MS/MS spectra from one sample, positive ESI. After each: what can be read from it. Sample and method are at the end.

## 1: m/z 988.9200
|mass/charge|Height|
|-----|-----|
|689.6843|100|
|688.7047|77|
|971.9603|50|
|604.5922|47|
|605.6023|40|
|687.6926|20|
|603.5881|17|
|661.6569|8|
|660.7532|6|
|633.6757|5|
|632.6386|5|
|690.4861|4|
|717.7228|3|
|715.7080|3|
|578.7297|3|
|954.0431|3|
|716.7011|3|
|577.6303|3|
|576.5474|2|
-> Ion formula probably C63H120NO6+. What was isolated is the M+2 isotope of that ion. It comes off at 72.2 min.

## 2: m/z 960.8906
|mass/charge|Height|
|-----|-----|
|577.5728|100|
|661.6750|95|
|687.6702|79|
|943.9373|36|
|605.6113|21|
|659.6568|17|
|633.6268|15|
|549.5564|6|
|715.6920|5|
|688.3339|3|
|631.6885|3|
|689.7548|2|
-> Ion formula C61H118NO6+; adduct and structure open. This scan alone may not settle the call. It comes off at 72.2 min.

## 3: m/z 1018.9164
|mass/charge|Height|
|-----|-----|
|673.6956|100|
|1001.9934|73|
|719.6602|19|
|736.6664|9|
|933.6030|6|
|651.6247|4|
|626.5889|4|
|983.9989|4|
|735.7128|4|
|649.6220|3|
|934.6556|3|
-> Ion formula probably C67H120NO5+. This ion alone may not settle the call. It comes off at 72.3 min.

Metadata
Organism or sample type: Homo sapiens
Acquired on: LTQ Orbitrap Velos
Study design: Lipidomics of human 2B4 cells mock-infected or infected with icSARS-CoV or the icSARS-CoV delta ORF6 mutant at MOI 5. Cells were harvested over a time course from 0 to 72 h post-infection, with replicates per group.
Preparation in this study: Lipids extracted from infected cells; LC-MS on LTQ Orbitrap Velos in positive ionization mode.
Sample: time: 48 h post-infection; material: cells; method: lipidomics, positive ionization, LTQ Orbitrap Velos; dose: MOI 5; treatment: icSARS-CoV delta ORF6 mutant infection; strain: 2B4
Study: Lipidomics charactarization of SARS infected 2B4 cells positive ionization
Tags: proteomics
MassIVE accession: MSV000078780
